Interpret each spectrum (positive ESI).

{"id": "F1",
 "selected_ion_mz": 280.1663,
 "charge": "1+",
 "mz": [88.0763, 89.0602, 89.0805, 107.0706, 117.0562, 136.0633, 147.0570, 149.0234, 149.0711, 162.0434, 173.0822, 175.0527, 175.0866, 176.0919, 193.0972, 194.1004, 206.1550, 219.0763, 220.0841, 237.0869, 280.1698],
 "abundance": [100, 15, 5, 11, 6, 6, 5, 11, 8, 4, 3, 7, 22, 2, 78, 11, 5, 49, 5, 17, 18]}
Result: Best ion formula, uncertain: C14H22N3O3+. (p = 0.52). RT = 102 s.
Peaks:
88.0763: C4H10NO+
107.0706: C4H11O3+
149.0234: C8H5O3+
149.0711: C8H9N2O+
175.0866: C10H11N2O+
193.0972: C10H13N2O2+ (loss of C4H9NO)
206.1550: C13H20NO+ (loss of CH2N2O2)
280.1698: C14H22N3O3+ precursor

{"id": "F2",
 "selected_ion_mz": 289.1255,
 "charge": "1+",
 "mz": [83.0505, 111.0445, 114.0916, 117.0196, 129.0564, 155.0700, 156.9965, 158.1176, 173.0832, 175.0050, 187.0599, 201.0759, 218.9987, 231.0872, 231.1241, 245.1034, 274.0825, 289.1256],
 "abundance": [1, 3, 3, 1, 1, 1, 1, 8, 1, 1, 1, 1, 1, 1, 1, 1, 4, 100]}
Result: Best ion formula, uncertain: C11H22NaO7+. This ion alone may not settle the call. RT = 105 s

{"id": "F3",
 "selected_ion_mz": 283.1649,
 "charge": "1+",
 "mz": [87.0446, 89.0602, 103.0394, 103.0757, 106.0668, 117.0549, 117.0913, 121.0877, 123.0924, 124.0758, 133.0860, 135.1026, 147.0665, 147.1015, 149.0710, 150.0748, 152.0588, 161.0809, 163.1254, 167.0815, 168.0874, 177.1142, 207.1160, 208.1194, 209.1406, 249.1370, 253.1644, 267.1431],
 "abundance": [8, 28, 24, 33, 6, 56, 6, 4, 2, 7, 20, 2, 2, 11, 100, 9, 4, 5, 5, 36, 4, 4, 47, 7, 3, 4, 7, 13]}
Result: Best ion formula, uncertain: C14H23N2O4+. (p = 0.53). RT = 106 s.
Peaks:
87.0446: C4H7O2+
103.0394: C4H7O3+
103.0757: C5H11O2+
117.0549: C5H9O3+
117.0913: C6H13O2+
124.0758: C7H10NO+
147.1015: C7H15O3+
149.0710: C8H9N2O+
161.0809: C7H13O4+
167.0815: C8H11N2O2+

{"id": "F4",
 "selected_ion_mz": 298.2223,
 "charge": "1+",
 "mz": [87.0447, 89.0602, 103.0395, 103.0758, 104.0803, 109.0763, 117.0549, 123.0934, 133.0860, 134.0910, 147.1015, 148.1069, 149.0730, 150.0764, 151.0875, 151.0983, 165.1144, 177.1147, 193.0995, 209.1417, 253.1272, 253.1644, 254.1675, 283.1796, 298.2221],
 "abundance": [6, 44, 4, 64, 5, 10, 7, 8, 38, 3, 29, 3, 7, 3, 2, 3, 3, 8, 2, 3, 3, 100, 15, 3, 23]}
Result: Best ion formula, uncertain: C13H32NO6+. (p = 0.57). RT = 106 s.
Peaks:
87.0447: C4H7O2+
89.0602: C4H9O2+
103.0758: C5H11O2+
117.0549: C5H9O3+
147.1015: C7H15O3+
253.1644: C11H25O6+ (loss of C2H7N)
298.2221: C13H32NO6+ precursor

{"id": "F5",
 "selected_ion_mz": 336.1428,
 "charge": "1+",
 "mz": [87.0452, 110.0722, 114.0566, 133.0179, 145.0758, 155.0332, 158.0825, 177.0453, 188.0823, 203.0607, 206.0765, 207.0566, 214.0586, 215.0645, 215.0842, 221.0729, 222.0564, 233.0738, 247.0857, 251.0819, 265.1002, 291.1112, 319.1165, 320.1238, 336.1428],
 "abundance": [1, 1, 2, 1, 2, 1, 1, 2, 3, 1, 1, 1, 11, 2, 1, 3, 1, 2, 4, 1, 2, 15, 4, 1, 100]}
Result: Best ion formula, uncertain: C16H19N5NaO2+. This scan alone may not settle the call. (p = 0.69). RT = 106 s.
Peaks:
87.0452: C4H7O2+
110.0722: C5H8N3+
145.0758: C9H9N2+
188.0823: C10H10N3O+
207.0566: C13H7N2O+
214.0586: C9H9N3NaO2+
221.0729: C14H9N2O+
222.0564: C14H8NO2+
247.0857: C14H12N2NaO+ (loss of C2H7N3O)
251.0819: C15H11N2O2+ (loss of CH8N3Na)
319.1165: C16H16N4NaO2+ (loss of NH3)
336.1428: C16H19N5NaO2+ precursor

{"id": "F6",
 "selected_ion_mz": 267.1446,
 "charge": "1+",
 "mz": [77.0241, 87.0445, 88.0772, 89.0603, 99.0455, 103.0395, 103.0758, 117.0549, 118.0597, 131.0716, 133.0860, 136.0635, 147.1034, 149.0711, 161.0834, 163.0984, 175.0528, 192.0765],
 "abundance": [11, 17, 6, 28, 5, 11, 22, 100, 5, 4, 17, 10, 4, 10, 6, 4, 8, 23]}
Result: C11H23O7+; most likely C11H22O7 as [M+H]+. No structure assigned. (p = 0.86). RT = 109 s.
Peaks:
77.0241: C2H5O3+
87.0445: C4H7O2+
89.0603: C4H9O2+
103.0395: C4H7O3+
103.0758: C5H11O2+
117.0549: C5H9O3+
131.0716: C6H11O3+

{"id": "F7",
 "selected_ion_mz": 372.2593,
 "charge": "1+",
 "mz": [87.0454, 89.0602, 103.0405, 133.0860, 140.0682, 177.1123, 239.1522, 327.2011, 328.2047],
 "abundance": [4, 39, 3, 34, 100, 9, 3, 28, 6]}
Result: C16H38NO8+; most likely C16H34O8 as [M+NH4]+. No structure assigned. Class: Organooxygen compounds. This scan alone may not settle the call. (p = 0.89). RT = 109 s.
Peaks:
89.0602: C4H9O2+
177.1123: C8H17O4+
327.2011: C14H31O8+ (loss of C2H7N)
Chance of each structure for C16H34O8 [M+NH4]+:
16% CCOCCOCCOCCOCCOCCOCCOCCO
84% none of these

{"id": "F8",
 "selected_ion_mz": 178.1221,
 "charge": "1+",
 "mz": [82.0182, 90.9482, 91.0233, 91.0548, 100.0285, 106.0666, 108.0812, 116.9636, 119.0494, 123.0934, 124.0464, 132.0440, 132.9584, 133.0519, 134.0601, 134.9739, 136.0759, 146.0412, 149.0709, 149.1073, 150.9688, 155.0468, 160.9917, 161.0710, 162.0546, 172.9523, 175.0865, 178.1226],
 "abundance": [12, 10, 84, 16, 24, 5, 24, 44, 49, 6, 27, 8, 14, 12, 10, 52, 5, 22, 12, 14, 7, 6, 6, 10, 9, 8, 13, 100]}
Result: The ion is C11H16NO+. Some main peaks are unassigned, so the spectrum may be mixed. RT = 109 s

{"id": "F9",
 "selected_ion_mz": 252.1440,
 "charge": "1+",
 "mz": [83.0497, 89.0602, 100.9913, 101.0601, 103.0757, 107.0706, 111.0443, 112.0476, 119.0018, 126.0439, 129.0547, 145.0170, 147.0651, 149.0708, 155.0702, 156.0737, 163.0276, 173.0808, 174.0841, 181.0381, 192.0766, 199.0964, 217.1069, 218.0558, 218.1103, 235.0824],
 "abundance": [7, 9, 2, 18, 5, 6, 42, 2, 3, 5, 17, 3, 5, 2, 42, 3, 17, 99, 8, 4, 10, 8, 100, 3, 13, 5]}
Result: Tentatively 6-[2-(2-hydroxyethoxy)ethoxy]-6-oxohexanoic acid, O=C(O)CCCCC(=O)OCCOCCO or a related isomer (C10H18O6, [M+NH4]+). (p = 0.52). RT = 111 s.
Peaks:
83.0497: C5H7O+
89.0602: C4H9O2+
101.0601: C5H9O2+
103.0757: C5H11O2+
107.0706: C4H11O3+
111.0443: C6H7O2+
129.0547: C6H9O3+
147.0651: C6H11O4+
199.0964: C10H15O4+ (loss of 2 H2O + NH3)
217.1069: C10H17O5+ (loss of H2O + NH3)
Chance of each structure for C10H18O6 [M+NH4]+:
41% 6-[2-(2-hydroxyethoxy)ethoxy]-6-oxohexanoic acid, O=C(O)CCCCC(=O)OCCOCCO
22% bis(2-hydroxyethyl) hexanedioate, O=C(CCCCC(=O)OCCO)OCCO
4% bis(2-hydroxyethyl) 3-methylpentanedioate, CC(CC(=O)OCCO)CC(=O)OCCO
33% none of these

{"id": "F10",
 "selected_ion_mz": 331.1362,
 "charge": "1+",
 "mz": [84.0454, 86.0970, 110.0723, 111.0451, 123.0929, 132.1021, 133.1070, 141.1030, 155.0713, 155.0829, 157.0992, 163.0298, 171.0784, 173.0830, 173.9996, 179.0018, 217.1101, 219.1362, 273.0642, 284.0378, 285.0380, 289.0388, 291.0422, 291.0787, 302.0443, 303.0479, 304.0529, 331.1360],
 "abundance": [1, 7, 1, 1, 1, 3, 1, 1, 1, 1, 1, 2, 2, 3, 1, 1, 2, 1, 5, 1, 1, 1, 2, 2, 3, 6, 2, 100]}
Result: Fragments with one fitting formula: 123.0929 C7H11N2+, 111.0451 C6H7O2+, 86.0970 C5H12N+, 84.0454 C4H6NO+. RT = 114 s

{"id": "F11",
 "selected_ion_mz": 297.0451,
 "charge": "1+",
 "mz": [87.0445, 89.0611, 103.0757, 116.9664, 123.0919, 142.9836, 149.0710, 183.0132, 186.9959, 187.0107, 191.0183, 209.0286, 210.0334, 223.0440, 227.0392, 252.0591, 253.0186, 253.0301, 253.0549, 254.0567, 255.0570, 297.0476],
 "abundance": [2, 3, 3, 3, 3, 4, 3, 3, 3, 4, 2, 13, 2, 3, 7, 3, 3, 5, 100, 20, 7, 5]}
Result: Mass differences fit CO2 to 253.0549. Candidate ion formulas, none certain: C14H11FKN2O2+ (73% of fragment height); C13H11ClFN2O3+ (67% of fragment height). Top candidate: [M+K]+ of C14H11FN2O2. If C14H11FKN2O2+: fragment formulas: 253.0549 C13H11FKN2+, 227.0392 C11H9FKN2+. RT = 114 s

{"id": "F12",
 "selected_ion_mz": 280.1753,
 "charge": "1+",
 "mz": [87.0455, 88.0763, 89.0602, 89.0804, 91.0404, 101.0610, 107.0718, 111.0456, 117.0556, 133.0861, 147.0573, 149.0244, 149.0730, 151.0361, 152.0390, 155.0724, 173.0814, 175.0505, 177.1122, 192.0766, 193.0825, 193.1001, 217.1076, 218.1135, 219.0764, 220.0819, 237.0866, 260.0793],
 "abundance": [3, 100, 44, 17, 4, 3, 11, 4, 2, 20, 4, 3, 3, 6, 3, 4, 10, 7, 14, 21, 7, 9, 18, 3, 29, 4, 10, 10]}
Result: Best ion formula, uncertain: C12H26NO6+. This scan alone may not settle the call. (p = 0.74). RT = 115 s.
Peaks:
89.0602: C4H9O2+
177.1122: C8H17O4+
217.1076: C10H17O5+ (loss of C2H9NO)

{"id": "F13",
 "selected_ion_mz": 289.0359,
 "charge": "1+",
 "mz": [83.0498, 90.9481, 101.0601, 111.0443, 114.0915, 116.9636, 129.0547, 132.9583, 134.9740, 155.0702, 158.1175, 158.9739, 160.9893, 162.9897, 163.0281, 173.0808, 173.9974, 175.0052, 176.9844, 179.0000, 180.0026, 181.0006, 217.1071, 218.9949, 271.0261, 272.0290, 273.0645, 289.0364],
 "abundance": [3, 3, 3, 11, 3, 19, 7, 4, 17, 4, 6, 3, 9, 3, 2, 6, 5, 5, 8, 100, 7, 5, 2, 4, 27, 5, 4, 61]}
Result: Reads as metal adduct ion. (p = 0.61). RT = 117 s

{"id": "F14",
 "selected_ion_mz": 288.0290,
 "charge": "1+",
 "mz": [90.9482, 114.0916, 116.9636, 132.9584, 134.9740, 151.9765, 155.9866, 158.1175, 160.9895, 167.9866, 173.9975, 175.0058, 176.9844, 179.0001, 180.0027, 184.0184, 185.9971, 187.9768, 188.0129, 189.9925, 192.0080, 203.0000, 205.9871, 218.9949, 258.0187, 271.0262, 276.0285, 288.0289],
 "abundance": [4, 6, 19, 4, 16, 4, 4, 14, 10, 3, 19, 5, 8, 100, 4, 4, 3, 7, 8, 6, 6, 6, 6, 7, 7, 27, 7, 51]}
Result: Reads as iron adduct ion (FeC10H16O6+). (p = 0.79). RT = 120 s

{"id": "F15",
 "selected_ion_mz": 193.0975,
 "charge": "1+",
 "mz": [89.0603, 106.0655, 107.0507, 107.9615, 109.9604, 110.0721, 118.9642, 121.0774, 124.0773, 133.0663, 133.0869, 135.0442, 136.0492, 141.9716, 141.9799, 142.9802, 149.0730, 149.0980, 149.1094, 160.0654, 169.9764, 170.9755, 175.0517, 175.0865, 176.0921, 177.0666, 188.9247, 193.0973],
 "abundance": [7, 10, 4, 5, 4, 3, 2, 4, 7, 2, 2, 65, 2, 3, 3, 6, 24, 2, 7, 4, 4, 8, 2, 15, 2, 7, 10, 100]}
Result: The ion is C10H13N2O2+. This scan alone may not settle the call. (p = 0.96). RT = 120 s.
Peaks:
106.0655: C7H8N+ (loss of C3H5NO2)
135.0442: C8H7O2+ (loss of C2H6N2)
175.0865: C10H11N2O+ (loss of H2O)
177.0666: C9H9N2O2+ (loss of CH4)
193.0973: C10H13N2O2+ precursor

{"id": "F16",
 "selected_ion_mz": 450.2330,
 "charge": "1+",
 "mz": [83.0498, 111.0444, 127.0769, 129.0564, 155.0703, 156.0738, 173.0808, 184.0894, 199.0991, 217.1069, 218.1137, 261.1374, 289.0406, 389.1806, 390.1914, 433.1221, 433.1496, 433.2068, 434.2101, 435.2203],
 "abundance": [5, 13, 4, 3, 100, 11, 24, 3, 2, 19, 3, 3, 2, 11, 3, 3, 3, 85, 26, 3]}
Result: [M+NH4]+ of C20H32O10, probably 1,4,7,14,17,20-hexaoxacyclohexacosane-8,13,21,26-tetrone, O=C1CCCCC(=O)OCCOCCOC(=O)CCCCC(=O)OCCOCCO1. (p = 0.74). RT = 120 s.
Peaks:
83.0498: C5H7O+
111.0444: C6H7O2+
217.1069: C10H17O5+
389.1806: C18H29O9+ (loss of C2H7NO)
433.2068: C20H33O10+ (loss of NH3)
Chance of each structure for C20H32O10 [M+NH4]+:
74% 1,4,7,14,17,20-hexaoxacyclohexacosane-8,13,21,26-tetrone, O=C1CCCCC(=O)OCCOCCOC(=O)CCCCC(=O)OCCOCCO1
26% none of these

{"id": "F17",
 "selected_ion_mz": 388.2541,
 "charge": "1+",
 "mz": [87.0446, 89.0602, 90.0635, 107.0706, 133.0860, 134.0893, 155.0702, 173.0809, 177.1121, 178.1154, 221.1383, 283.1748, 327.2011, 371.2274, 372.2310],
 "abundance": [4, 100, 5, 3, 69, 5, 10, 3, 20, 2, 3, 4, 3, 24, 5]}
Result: [M+NH4]+ of C16H34O9, probably Octaethylene glycol, OCCOCCOCCOCCOCCOCCOCCOCCO. Class: Organooxygen compounds. (p = 0.89). RT = 123 s.
Peaks:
87.0446: C4H7O2+
89.0602: C4H9O2+ from *CCOCCO
177.1121: C8H17O4+ from *CCOCCOCCOCCO
371.2274: C16H35O9+ (loss of NH3)
Chance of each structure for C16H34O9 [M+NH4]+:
89% Octaethylene glycol, OCCOCCOCCOCCOCCOCCOCCOCCO
11% none of these

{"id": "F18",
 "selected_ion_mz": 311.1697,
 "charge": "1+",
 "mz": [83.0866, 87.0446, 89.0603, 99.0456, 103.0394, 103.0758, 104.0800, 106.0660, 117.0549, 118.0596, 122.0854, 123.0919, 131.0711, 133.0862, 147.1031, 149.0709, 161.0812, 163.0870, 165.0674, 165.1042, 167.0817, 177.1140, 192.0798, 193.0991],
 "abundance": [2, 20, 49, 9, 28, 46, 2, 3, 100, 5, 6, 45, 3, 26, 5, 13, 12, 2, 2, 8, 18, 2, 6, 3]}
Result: Best ion formula, uncertain: C13H27O8+. (p = 0.69). RT = 126 s.
Peaks:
87.0446: C4H7O2+
89.0603: C4H9O2+
103.0394: C4H7O3+
103.0758: C5H11O2+
117.0549: C5H9O3+
161.0812: C7H13O4+

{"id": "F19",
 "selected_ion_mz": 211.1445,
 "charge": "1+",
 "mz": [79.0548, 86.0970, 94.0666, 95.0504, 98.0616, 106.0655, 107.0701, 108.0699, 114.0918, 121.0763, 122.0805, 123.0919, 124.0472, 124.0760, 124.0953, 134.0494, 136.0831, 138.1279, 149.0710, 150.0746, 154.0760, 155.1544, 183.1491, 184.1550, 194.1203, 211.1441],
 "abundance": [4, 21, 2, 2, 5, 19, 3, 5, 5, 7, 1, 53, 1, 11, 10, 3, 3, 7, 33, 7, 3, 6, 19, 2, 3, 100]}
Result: C11H19N2O2+; most likely C11H18N2O2 as [M+H]+. No structure assigned. (p = 0.70). RT = 126 s.
Peaks:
79.0548: C6H7+
86.0970: C5H12N+
95.0504: C6H7O+
106.0655: C7H8N+
114.0918: C6H12NO+ (loss of C5H7NO)
121.0763: C7H9N2+ (loss of C4H10O2)
123.0919: C7H11N2+ (loss of C4H8O2)
124.0760: C7H10NO+ (loss of C4H9NO)
138.1279: C9H16N+ (loss of C2H3NO2)
149.0710: C8H9N2O+ (loss of C3H10O)
155.1544: C9H19N2+ (loss of C2O2)
183.1491: C10H19N2O+ (loss of CO)
211.1441: C11H19N2O2+ precursor
Chance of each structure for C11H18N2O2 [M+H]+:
14% Cyclo(proline-leucine), CC(C)CC1NC(=O)C2CCCN2C1=O
86% none of these

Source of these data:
Organism: Homo sapiens
Mass spectrometer: Q Exactive
Study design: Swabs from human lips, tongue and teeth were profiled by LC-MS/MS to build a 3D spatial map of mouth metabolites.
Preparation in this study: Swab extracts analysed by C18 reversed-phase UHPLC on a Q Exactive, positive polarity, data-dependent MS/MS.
Method: C18 RP-UHPLC, Q Exactive, positive mode
Material: mouth swab
Study: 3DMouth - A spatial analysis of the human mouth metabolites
